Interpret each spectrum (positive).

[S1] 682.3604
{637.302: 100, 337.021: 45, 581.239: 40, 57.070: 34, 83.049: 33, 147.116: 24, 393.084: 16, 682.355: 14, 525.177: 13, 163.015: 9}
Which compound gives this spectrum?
Neutral losses: C2H7N to 637.302. Small ions: 147.116 C11H15+, 57.070 C4H9+. No formula scored well. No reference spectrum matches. Retention 506 s.

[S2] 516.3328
{133.101: 100 <C10H13+>, 149.096: 32 <C10H13O+>, 189.112: 19 <C9H17O4+>, 91.054: 19 <C7H7+>, 171.102: 16 <C9H15O3+>, 85.065: 13 <C5H9O+>, 57.070: 12 <C4H9+>, 111.081: 11 <C7H11O+>, 79.054: 8 <C6H7+>, 81.070: 7 <C6H9+>}
What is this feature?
Ion C30H46NO6+, likely [M+NH4]+ of C30H42O6; structure open. Retention 488 s.

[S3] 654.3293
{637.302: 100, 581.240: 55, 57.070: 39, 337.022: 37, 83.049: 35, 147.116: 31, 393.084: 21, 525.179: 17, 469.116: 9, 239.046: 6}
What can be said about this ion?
Ion formula probably C33H54NO8P2+. Retention 506 s.

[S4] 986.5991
{133.101: 100 <C10H13+>, 149.096: 22 <C10H13O+>, 91.054: 22 <C7H7+ benzyl/tropylium>, 485.292: 19 <C29H41O6+>, 189.112: 18 <C9H17O4+>, 85.065: 12 <C5H9O+>, 171.101: 11 <C9H15O3+>, 337.201: 11 <C19H29O5+>, 57.070: 9 <C4H9+>, 111.080: 9 <C7H11O+>}
What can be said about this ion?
[2M+NH4]+ of C29H40O6, probably CCCc1ccc(C2OC(C(O)CO)C3OC(c4ccc(CCC)cc4)OC(CCC)C3O2)cc1. Another ion of the same compound would help confirm this. Retention 486 s.

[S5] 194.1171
{135.044: 100 <C8H7O2+ (C3H9N lost)>, 194.117: 98 <C11H16NO2+ (precursor)>, 58.065: 24 <C3H8N+ (C8H8O2 lost)>, 107.049: 15 <C7H7O+ (C4H9NO lost)>, 114.118: 6, 173.049: 5, 53.058: 5, 52.051: 5, 52.060: 4}
Annotation?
[M]+ of C11H16NO2; best candidate, uncertain: (4-carboxyphenyl)methyl-trimethylazanium, C[N+](C)(C)Cc1ccc(C(=O)O)cc1. Retention 504 s.
Possible structures for C11H16NO2 [M]+ (probability): (4-carboxyphenyl)methyl-trimethylazanium, C[N+](C)(C)Cc1ccc(C(=O)O)cc1 0.57; (3-carboxyphenyl)methyl-trimethylazanium, C[N+](C)(C)Cc1cccc(C(=O)O)c1 0.06; other 0.37

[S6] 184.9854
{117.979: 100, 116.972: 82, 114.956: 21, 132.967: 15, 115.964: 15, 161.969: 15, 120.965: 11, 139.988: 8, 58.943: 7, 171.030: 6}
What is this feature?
Likely inorganic or metal-containing ion. Retention 492 s.

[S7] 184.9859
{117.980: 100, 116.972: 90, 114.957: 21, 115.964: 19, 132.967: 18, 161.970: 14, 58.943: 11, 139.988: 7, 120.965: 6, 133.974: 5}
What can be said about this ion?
Likely inorganic or metal-containing ion. Retention 468 s.

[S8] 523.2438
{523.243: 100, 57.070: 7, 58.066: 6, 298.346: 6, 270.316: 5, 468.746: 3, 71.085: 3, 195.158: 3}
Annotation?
Ion formula probably C22H45KO9P+. Another ion of the same compound would help confirm this. Retention 513 s.

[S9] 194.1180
{194.118: 100 <C11H16NO2+ (precursor)>, 135.044: 92 <C8H7O2+ (C3H9N lost)>, 58.065: 24 <C3H8N+ (C8H8O2 lost)>, 107.049: 21 <C7H7O+ (C4H9NO lost)>, 104.071: 7 <C4H10NO2+ (C7H6 lost)>, 170.853: 6, 82.070: 5}
Best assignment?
[M]+ of C11H16NO2; best candidate, uncertain: (4-carboxyphenyl)methyl-trimethylazanium, C[N+](C)(C)Cc1ccc(C(=O)O)cc1. Retention 480 s.
Possible structures for C11H16NO2 [M]+ (probability): (4-carboxyphenyl)methyl-trimethylazanium, C[N+](C)(C)Cc1ccc(C(=O)O)cc1 0.57; (3-carboxyphenyl)methyl-trimethylazanium, C[N+](C)(C)Cc1cccc(C(=O)O)c1 0.06; other 0.37

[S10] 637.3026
{581.240: 100, 637.304: 61 <C33H51O8P2+ (precursor)>, 83.049: 49 <C5H7O+>, 337.022: 45, 57.070: 42 <C4H9+>, 147.116: 36 <C11H15+>, 525.179: 22 <C25H35O8P2+ (C8H16 lost)>, 393.086: 11 <C15H23O8P2+>, 239.046: 9 <C11H12O4P+>, 469.117: 7 <C21H27O8P2+ (C12H24 lost)>}
What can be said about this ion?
Ion formula probably C33H51O8P2+. Retention 506 s.

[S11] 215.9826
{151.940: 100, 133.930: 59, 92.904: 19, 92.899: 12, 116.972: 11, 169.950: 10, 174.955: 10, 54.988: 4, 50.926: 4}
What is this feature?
Likely inorganic or metal-containing ion. Retention 504 s.

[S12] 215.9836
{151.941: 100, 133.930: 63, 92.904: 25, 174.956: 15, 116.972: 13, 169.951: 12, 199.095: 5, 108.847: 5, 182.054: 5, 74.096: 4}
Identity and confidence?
Likely inorganic or metal-containing ion. Retention 465 s.

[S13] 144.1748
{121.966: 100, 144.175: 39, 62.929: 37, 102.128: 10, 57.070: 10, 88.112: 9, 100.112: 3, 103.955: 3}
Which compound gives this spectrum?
Ion formula probably C9H22N+. Much of the strong signal is not assigned to this ion. Retention 522 s.

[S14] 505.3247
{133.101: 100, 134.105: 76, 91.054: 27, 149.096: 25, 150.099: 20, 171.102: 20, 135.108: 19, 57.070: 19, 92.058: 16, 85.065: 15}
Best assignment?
Small ions: 149.096 C10H13O+, 133.101 C10H13+, 91.054 C7H7+, 85.065 C5H9O+, 57.070 C4H9+. Possible markers: 91.054 (benzyl or tropylium). No formula scored well. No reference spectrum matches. Retention 486 s.

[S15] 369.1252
{327.078: 100 <C18H16O4P+ (C3H6 lost)>, 233.036: 22 <C12H10O3P+ (C9H12O lost)>, 369.125: 15 <C21H22O4P+ (precursor)>, 251.047: 13 <C12H12O4P+ (C9H10 lost)>, 152.062: 9, 95.049: 8 <C6H7O+>, 250.043: 7, 357.335: 7, 182.101: 6, 91.088: 6}
What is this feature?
[M+H]+ of C21H21O4P; a weak lead is diphenyl (4-propan-2-ylphenyl) phosphate, CC(C)c1ccc(OP(=O)(Oc2ccccc2)Oc2ccccc2)cc1 or something close to it. Likely class: Organic phosphoric acids and derivatives. Retention 465 s.
Possible structures for C21H21O4P [M+H]+ (probability): 2-Isopropylphenyl diphenyl phosphate, CC(C)c1ccccc1OP(=O)(Oc1ccccc1)Oc1ccccc1 0.30; diphenyl (4-propan-2-ylphenyl) phosphate, CC(C)c1ccc(OP(=O)(Oc2ccccc2)Oc2ccccc2)cc1 0.19; diphenyl (3-propan-2-ylphenyl) phosphate, CC(C)c1cccc(OP(=O)(Oc2ccccc2)Oc2ccccc2)c1 0.03; other 0.48

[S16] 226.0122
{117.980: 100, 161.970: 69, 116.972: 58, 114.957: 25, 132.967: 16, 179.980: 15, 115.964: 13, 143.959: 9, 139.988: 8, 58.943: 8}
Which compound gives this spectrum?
Likely inorganic or metal-containing ion. Retention 476 s.

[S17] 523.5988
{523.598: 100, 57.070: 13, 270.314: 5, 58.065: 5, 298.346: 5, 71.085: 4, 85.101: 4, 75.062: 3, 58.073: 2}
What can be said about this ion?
Ion formula probably C36H76N+. What was isolated is the M+1 isotope of that ion. Retention 515 s.

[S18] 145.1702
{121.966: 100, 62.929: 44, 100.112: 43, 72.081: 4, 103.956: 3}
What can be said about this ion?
Ion C8H21N2+, likely [M+H]+ of C8H20N2; structure open. Much of the strong signal is not assigned to this ion. Retention 520 s.

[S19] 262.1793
{262.179: 100 <C16H24NO2+ (precursor)>, 58.065: 35 <C3H8N+>, 57.070: 13 <C4H9+>, 189.090: 9 <C12H13O2+ (C4H11N lost)>, 220.239: 6, 248.754: 6, 254.320: 6, 158.837: 5}
Best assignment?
Ion formula probably C16H24NO2+. Retention 502 s.

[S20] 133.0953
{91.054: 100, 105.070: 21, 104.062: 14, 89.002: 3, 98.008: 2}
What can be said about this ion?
No formula scored well. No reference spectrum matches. Retention 488 s.

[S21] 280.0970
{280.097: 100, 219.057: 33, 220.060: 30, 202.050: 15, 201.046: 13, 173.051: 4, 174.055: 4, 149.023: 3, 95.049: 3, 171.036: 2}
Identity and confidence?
Likely calcium adduct ion: CaC11H18N3O3+. Retention 467 s.

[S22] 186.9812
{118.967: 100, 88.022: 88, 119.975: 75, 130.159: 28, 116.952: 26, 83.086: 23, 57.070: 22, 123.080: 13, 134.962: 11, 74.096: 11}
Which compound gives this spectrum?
Likely inorganic or metal-containing ion. Retention 470 s.

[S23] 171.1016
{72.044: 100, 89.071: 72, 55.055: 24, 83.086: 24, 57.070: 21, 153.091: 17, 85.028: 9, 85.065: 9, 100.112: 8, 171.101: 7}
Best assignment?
Ion C9H15O3+, likely [M+H]+ of C9H14O3; structure open. Much of the strong signal is not assigned to this ion. Retention 486 s.

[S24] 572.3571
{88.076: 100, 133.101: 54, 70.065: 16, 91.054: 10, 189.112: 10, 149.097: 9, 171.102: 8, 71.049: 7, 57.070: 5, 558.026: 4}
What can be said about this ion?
Small ions: 171.102 C9H15O3+, 149.097 C10H13O+, 133.101 C10H13+, 91.054 C7H7+, 88.076 C4H10NO+, 71.049 C4H7O+, 70.065 C4H8N+, 57.070 C4H9+. Possible markers: 70.065 (proline immonium). Tentative formulas, best first: C33H50NO7+ 0.12. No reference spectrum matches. Retention 487 s.

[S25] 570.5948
{570.595: 100 <C40H76N+ (precursor)>, 58.065: 48 <C3H8N+>, 91.054: 45 <C7H7+>, 478.533: 38 <C33H68N+ (C7H8 lost)>, 268.299: 20, 240.268: 5 <C16H34N+>, 296.332: 5 <C20H42N+>, 57.070: 4 <C4H9+>, 254.283: 3 <C17H36N+>, 89.059: 2}
Best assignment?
[M]+ of C40H76N; a weak lead is benzyl-dihexadecyl-methylazanium, CCCCCCCCCCCCCCCC[N+](C)(CCCCCCCCCCCCCCCC)Cc1ccccc1 or something close to it. Retention 512 s.
Possible structures for C40H76N [M]+ (probability): benzyl-dihexadecyl-methylazanium, CCCCCCCCCCCCCCCC[N+](C)(CCCCCCCCCCCCCCCC)Cc1ccccc1 0.57; benzyl-methyl-octadecyl-tetradecylazanium, CCCCCCCCCCCCCCCCCC[N+](C)(CCCCCCCCCCCCCC)Cc1ccccc1 0.03; other 0.40

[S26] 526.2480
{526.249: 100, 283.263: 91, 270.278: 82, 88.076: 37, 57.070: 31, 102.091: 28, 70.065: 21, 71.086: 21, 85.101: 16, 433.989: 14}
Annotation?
Small ions: 88.076 C4H10NO+, 85.101 C6H13+, 71.086 C5H11+, 70.065 C4H8N+, 57.070 C4H9+. Possible markers: 70.065 (proline immonium). Tentative formulas, best first: C22H40NO13+ 0.37; C26H40NO8S+ 0.30. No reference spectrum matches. Retention 492 s.

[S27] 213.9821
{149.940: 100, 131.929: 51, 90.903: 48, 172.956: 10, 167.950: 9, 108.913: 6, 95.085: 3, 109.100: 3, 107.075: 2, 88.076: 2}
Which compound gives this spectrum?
Likely inorganic or metal-containing ion. Retention 514 s.

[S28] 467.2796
{133.101: 100 <C10H13+>, 91.054: 37 <C7H7+>, 105.070: 11 <C8H9+>, 147.080: 7 <C10H11O+>, 104.062: 3, 149.097: 2}
Best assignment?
Ion formula probably C29H39O5+. Retention 487 s.
Possible structures for C29H40O6 [M+H-H2O]+ (probability): CCCc1ccc(C2OC(C(O)CO)C3OC(c4ccc(CCC)cc4)OC(CCC)C3O2)cc1 0.23; other 0.77

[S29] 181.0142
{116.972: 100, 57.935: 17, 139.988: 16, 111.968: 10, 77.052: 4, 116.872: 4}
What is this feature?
Likely inorganic or metal-containing ion. Retention 498 s.

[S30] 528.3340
{133.101: 100 <C10H13+>, 149.096: 27 <C10H13O+>, 91.054: 17 <C7H7+>, 189.112: 15 <C9H17O4+>, 85.065: 11 <C5H9O+>, 171.102: 10 <C9H15O3+>, 153.091: 9 <C9H13O2+>, 57.070: 7 <C4H9+>, 105.070: 6 <C8H9+>, 127.076: 6 <C7H11O2+>}
What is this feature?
Ion formula probably C31H46NO6+. Retention 486 s.

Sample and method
Source: Mus musculus
Acquired on: Q Exactive
Sample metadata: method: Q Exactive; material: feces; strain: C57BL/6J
Data set: Hyperglycemic Gut Antibiotic Resilience
